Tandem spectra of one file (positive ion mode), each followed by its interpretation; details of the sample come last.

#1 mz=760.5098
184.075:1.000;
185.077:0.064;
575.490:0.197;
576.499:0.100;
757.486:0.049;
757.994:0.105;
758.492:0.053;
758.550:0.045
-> Likely the lipid PS 34:2 (C40H74NO10P, [M+H]+). Eluted at 515 s.
Fragment ions: 184.075 = C12H10NO+; 576.499 = C36H66NO4+

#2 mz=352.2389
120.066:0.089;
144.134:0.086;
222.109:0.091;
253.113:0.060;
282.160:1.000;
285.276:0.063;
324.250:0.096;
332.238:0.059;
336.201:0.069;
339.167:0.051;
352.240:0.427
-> [M+H]+ of C22H29N3O, probably CCC(C)(C)c1cc(-n2nc3ccccc3n2)c(O)c(C(C)(C)CC)c1. Eluted at 531 s.
Fragment ions: 282.160 = C17H20N3O+; 352.240 = precursor
Possible structures for C22H29N3O [M+H]+ (probability): CCC(C)(C)c1cc(-n2nc3ccccc3n2)c(O)c(C(C)(C)CC)c1, p=80%; not listed, p=20%

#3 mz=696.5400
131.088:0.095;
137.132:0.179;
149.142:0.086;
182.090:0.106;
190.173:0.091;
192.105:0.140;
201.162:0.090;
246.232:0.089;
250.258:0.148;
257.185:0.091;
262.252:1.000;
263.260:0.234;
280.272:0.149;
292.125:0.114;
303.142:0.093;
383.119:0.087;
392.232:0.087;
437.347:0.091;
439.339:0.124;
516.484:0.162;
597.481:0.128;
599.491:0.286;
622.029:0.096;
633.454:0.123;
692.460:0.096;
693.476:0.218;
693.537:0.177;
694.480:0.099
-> Tentative composition C40H74NO8+. Class: Sphingolipids. Eluted at 518 s.
Fragment ions: 137.132 = C10H17+; 201.162 = C15H21+; 262.252 = C18H32N+; 303.142 = C14H23O7+; 437.347 = C23H49O7+; 439.339 = C26H47O5+; 597.481 = C39H65O4+

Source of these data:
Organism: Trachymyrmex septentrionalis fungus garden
Acquired on: maXis
This injection: material: fungus garden; method: C18 UHPLC, maXis Q-TOF ESI; extract: DCM:MeOH 2:1
Study: 20180213 NSF FGA metadata MassIVE
